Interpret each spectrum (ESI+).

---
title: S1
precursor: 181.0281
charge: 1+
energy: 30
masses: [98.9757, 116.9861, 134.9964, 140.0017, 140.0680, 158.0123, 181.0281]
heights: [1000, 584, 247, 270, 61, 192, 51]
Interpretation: Probably not a sample metabolite as such: calcium adduct ion, CaC6H9N2O2+. Confidence 0.89. Retention time: 1138 s.

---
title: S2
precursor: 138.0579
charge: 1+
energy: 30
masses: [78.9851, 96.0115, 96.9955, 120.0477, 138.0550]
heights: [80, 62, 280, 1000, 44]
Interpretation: Neutral losses: H2O to 120.0477. Formula candidates: C4H12NO2S+ 0.81. Top candidate: [M+H]+ of C4H11NO2S. Under C4H12NO2S+: assigned ions: 120.0477 C4H10NOS+, 96.0115 CH6NO2S+, 78.9851 CH3O2S+. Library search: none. Retention time: 1139 s.

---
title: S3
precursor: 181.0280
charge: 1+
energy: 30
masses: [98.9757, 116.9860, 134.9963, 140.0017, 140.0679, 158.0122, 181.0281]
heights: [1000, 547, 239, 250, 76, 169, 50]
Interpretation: Probably not a sample metabolite as such: calcium adduct ion, CaC6H9N2O2+. Confidence 0.89. Retention time: 1131 s.

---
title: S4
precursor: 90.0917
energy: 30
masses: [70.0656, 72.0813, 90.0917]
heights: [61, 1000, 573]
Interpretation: Neutral losses: H2O to 72.0813. Small ions: 72.0813 C4H10N+. No formula scored well. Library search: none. Retention time: 1133 s.

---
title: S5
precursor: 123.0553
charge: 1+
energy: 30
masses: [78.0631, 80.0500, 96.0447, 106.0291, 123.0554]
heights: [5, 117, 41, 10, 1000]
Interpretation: [M+H]+ of C6H6N2O, probably Nicotinamide, NC(=O)c1cccnc1. Likely class: Pyridines and derivatives. Confidence 0.73. Retention time: 1130 s.
Peak formulas, by exact mass: 123.0554: C6H7N2O+ (precursor); 106.0291: C6H4NO+ (NH3 lost); 96.0447: C5H6NO+ (HCN lost); 80.0500: C5H6N+ (HNCO lost)
Ranked candidates for C6H6N2O [M+H]+: Nicotinamide, NC(=O)c1cccnc1 73%; something else 27%

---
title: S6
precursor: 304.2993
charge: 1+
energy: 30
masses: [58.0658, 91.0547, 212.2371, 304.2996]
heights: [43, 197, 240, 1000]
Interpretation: [M]+ of C21H38N; a weak lead is Benzododecinium, CCCCCCCCCCCC[N+](C)(C)Cc1ccccc1 or something close to it. Likely class: Benzene and substituted derivatives. Confidence 0.52. Retention time: 1138 s.
Peak formulas, by exact mass: 304.2996: C21H38N+ (precursor); 212.2371: C14H30N+ (C7H8 lost); 91.0547: C7H7+; 58.0658: C3H8N+
Ranked candidates for C21H38N [M]+: Benzododecinium, CCCCCCCCCCCC[N+](C)(C)Cc1ccccc1 52%; something else 48%

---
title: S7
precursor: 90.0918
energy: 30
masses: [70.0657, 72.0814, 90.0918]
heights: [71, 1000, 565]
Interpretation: Ion C4H12NO+, likely [M+H]+ of C4H11NO; structure open. Confidence 0.82. Retention time: 1137 s.
Peak formulas, by exact mass: 90.0918: C4H12NO+ (precursor); 72.0814: C4H10N+ (H2O lost)
Ranked candidates for C4H11NO [M+H]+: Dimethylethanolamine, CN(C)CCO 48%; 2-(ethylamino)ethanol, CCNCCO 4%; something else 48%

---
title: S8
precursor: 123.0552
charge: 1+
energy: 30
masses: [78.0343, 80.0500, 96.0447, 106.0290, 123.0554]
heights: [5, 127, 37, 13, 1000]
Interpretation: [M+H]+ of C6H6N2O; best candidate, uncertain: Nicotinamide, NC(=O)c1cccnc1. Likely class: Pyridines and derivatives. Confidence 0.65. Retention time: 1133 s.
Peak formulas, by exact mass: 123.0554: C6H7N2O+ (precursor); 106.0290: C6H4NO+ (NH3 lost); 96.0447: C5H6NO+ (HCN lost); 80.0500: C5H6N+ (HNCO lost); 78.0343: C5H4N+ (CH3NO lost)
Ranked candidates for C6H6N2O [M+H]+: Nicotinamide, NC(=O)c1cccnc1 65%; something else 35%

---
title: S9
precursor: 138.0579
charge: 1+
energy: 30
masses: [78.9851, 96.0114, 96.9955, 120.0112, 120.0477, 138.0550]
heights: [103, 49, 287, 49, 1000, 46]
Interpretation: Neutral losses: H2O to 120.0477, C3H9N to 78.9851. Formula candidates: C4H12NO2S+ 0.82. Top candidate: [M+H]+ of C4H11NO2S. Under C4H12NO2S+: main product ions: 120.0477 C4H10NOS+, 96.0114 CH6NO2S+, 78.9851 CH3O2S+. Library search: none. Retention time: 1135 s.

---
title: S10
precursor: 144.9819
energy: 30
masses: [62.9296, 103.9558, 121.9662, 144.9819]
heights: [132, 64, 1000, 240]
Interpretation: Reads as inorganic or metal-containing ion. Confidence 0.80. Retention time: 1129 s.

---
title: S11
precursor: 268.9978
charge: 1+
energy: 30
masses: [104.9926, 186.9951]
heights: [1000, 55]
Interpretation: Probably not a sample metabolite as such: salt cluster ion, C6H9O6Na4+. Confidence 0.97. Retention time: 1140 s.

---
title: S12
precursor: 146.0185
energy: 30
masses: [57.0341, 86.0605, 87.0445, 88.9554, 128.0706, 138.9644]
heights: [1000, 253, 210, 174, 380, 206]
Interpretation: No formula scored well. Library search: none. Retention time: 1129 s.

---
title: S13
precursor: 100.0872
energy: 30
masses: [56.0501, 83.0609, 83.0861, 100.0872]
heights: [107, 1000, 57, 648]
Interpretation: Ion C4H10N3+, likely [M+H]+ of C4H9N3; structure open. Confidence 0.80. Retention time: 1136 s.
Peak formulas, by exact mass: 100.0872: C4H10N3+ (precursor); 83.0609: C4H7N2+ (NH3 lost); 56.0501: C3H6N+ (CH4N2 lost)

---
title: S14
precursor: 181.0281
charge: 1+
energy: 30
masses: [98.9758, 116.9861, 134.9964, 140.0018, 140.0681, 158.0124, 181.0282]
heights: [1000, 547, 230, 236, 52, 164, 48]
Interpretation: Probably not a sample metabolite as such: calcium adduct ion, CaC6H9N2O2+. Confidence 0.89. Retention time: 1135 s.

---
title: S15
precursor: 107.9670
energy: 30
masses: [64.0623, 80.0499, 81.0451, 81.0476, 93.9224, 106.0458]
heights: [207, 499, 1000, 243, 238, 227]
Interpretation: No formula scored well. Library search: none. Retention time: 1130 s.

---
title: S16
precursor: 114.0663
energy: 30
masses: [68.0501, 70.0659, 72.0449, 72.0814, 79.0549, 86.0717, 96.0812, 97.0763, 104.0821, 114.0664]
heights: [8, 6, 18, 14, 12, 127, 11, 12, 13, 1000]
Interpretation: [M+H]+ of C4H7N3O; a weak lead is Creatinine, CN1CC(=O)NC1=N or something close to it. Likely class: Carboxylic acids and derivatives. Confidence 0.54. Retention time: 1136 s.
Peak formulas, by exact mass: 114.0664: C4H8N3O+ (precursor); 86.0717: C3H8N3+ (CO lost); 72.0449: C3H6NO+ (CH2N2 lost)
Ranked candidates: Creatinine, CN1CC(=O)NC1=N as [M+H]+ 38%; Creatine, CN(CC(=O)O)C(=N)N as [M+H-H2O]+ 7%; something else 55%

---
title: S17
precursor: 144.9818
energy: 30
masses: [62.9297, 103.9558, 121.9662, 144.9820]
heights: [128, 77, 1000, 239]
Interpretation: Reads as inorganic or metal-containing ion. Confidence 0.80. Retention time: 1133 s.

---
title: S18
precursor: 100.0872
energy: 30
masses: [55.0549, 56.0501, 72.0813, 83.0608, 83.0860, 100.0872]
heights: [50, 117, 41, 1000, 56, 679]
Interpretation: Ion C4H10N3+, likely [M+H]+ of C4H9N3; structure open. Confidence 0.80. Retention time: 1132 s.
Peak formulas, by exact mass: 100.0872: C4H10N3+ (precursor); 83.0608: C4H7N2+ (NH3 lost); 56.0501: C3H6N+ (CH4N2 lost)

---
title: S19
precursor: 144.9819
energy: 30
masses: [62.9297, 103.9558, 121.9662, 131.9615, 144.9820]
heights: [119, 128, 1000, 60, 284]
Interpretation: Reads as inorganic or metal-containing ion. A better scan would help confirm this. Confidence 0.78. Retention time: 1137 s.

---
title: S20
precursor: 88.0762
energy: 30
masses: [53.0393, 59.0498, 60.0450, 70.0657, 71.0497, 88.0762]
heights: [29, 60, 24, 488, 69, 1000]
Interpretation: Ion C4H10NO+, likely [M+H]+ of C4H9NO; structure open. Confidence 0.87. Retention time: 1138 s.
Peak formulas, by exact mass: 88.0762: C4H10NO+ (precursor); 71.0497: C4H7O+ (NH3 lost); 70.0657: C4H8N+ (H2O lost); 60.0450: C2H6NO+ (C2H4 lost); 59.0498: C3H7O+ (CH3N lost); 53.0393: C4H5+ (H2O + NH3 lost)
Ranked candidates for C4H9NO [M+H]+: 3-aminobut-3-en-2-ol, C=C(N)C(C)O 12%; 1-aminobut-3-en-1-ol, C=CCC(N)O 4%; 2-methylazetidin-2-ol, CC1(O)CCN1 4%; something else 80%

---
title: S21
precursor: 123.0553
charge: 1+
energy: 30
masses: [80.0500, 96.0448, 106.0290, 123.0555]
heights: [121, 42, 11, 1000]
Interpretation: [M+H]+ of C6H6N2O, probably Nicotinamide, NC(=O)c1cccnc1. Likely class: Pyridines and derivatives. Confidence 0.73. Retention time: 1137 s.
Peak formulas, by exact mass: 123.0555: C6H7N2O+ (precursor); 106.0290: C6H4NO+ (NH3 lost); 96.0448: C5H6NO+ (HCN lost); 80.0500: C5H6N+ (HNCO lost)
Ranked candidates for C6H6N2O [M+H]+: Nicotinamide, NC(=O)c1cccnc1 73%; something else 27%

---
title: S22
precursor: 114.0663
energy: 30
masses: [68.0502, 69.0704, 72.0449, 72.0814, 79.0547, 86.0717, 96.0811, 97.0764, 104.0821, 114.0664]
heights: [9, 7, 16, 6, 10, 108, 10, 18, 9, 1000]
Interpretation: [M+H]+ of C4H7N3O; a weak lead is Creatinine, CN1CC(=O)NC1=N or something close to it. Likely class: Carboxylic acids and derivatives. Confidence 0.54. Retention time: 1128 s.
Peak formulas, by exact mass: 114.0664: C4H8N3O+ (precursor); 86.0717: C3H8N3+ (CO lost); 72.0449: C3H6NO+ (CH2N2 lost)
Ranked candidates: Creatinine, CN1CC(=O)NC1=N as [M+H]+ 38%; Creatine, CN(CC(=O)O)C(=N)N as [M+H-H2O]+ 7%; something else 55%

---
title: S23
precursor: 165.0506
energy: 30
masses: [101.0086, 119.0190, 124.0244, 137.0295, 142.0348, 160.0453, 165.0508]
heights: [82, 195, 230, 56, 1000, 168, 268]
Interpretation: Probably not a sample metabolite as such: magnesium adduct ion, MgC6H9N2O2+. Confidence 0.94. Retention time: 1134 s.

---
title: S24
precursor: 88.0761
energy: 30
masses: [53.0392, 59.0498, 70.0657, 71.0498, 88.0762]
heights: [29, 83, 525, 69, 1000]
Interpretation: Ion C4H10NO+, likely [M+H]+ of C4H9NO; structure open. Confidence 0.87. Retention time: 1135 s.
Peak formulas, by exact mass: 88.0762: C4H10NO+ (precursor); 71.0498: C4H7O+ (NH3 lost); 70.0657: C4H8N+ (H2O lost); 59.0498: C3H7O+ (CH3N lost); 53.0392: C4H5+ (H2O + NH3 lost)
Ranked candidates for C4H9NO [M+H]+: 3-aminobut-3-en-2-ol, C=C(N)C(C)O 12%; 1-aminobut-3-en-1-ol, C=CCC(N)O 4%; 2-methylazetidin-2-ol, CC1(O)CCN1 4%; something else 80%

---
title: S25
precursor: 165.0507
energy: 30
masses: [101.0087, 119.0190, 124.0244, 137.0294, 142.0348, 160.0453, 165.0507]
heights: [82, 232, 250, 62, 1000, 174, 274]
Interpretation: Probably not a sample metabolite as such: magnesium adduct ion, MgC6H9N2O2+. Confidence 0.94. Retention time: 1139 s.

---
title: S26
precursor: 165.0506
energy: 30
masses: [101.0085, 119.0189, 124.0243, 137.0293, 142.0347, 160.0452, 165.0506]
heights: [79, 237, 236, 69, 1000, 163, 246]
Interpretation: Probably not a sample metabolite as such: magnesium adduct ion, MgC6H9N2O2+. Confidence 0.94. Retention time: 1130 s.

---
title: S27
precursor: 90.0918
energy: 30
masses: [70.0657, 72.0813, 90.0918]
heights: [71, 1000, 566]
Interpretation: Neutral losses: H2O to 72.0813. Small ions: 72.0813 C4H10N+. No formula scored well. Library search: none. Retention time: 1129 s.

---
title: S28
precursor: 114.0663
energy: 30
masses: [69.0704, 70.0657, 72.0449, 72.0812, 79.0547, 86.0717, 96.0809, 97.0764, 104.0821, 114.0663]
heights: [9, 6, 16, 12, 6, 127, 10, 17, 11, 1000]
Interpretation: [M+H]+ of C4H7N3O; a weak lead is Creatinine, CN1CC(=O)NC1=N or something close to it. Likely class: Carboxylic acids and derivatives. Confidence 0.54. Retention time: 1139 s.
Peak formulas, by exact mass: 114.0663: C4H8N3O+ (precursor); 86.0717: C3H8N3+ (CO lost); 72.0449: C3H6NO+ (CH2N2 lost)
Ranked candidates: Creatinine, CN1CC(=O)NC1=N as [M+H]+ 38%; Creatine, CN(CC(=O)O)C(=N)N as [M+H-H2O]+ 7%; something else 55%

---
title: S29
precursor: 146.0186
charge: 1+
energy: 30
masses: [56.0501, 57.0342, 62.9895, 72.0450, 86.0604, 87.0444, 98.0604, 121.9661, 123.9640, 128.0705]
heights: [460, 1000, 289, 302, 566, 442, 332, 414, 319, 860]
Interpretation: No formula scored well. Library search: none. Retention time: 1137 s.

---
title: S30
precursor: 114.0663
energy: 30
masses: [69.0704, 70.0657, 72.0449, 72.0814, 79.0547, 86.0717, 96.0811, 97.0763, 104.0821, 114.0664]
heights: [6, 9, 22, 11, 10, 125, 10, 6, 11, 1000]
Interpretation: [M+H]+ of C4H7N3O; a weak lead is Creatinine, CN1CC(=O)NC1=N or something close to it. Likely class: Carboxylic acids and derivatives. Confidence 0.54. Retention time: 1132 s.
Peak formulas, by exact mass: 114.0664: C4H8N3O+ (precursor); 86.0717: C3H8N3+ (CO lost); 72.0449: C3H6NO+ (CH2N2 lost)
Ranked candidates: Creatinine, CN1CC(=O)NC1=N as [M+H]+ 38%; Creatine, CN(CC(=O)O)C(=N)N as [M+H-H2O]+ 7%; something else 55%

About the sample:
Source: Mus musculus
Mass spectrometer: Thermo Q Exactive HF-X Orbitrap
Study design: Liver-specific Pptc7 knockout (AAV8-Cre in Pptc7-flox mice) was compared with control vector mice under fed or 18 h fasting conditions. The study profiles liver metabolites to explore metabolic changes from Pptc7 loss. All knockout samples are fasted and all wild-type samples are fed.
Genotype: hepatic Pptc7 knockout
Treatment: fasting 18 h
Material: Liver
Extract: acetonitrile/methanol/water 4/4/2
Method: HILIC positive mode
Study: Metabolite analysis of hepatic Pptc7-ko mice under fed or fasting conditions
